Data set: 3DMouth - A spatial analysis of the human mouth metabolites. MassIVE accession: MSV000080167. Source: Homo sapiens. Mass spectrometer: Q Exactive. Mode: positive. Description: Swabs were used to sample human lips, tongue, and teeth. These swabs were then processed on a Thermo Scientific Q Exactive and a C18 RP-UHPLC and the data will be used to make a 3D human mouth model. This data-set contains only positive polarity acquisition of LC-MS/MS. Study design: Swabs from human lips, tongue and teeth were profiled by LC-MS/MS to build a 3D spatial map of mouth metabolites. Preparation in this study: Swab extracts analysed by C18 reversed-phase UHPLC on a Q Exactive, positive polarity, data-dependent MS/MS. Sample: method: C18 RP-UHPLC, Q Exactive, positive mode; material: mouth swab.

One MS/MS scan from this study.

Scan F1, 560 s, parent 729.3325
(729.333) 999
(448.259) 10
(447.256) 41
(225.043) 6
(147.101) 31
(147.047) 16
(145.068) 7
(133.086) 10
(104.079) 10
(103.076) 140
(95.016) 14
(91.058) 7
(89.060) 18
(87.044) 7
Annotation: Small ions: 89.060 C4H9O2+, 87.044 C4H7O2+.
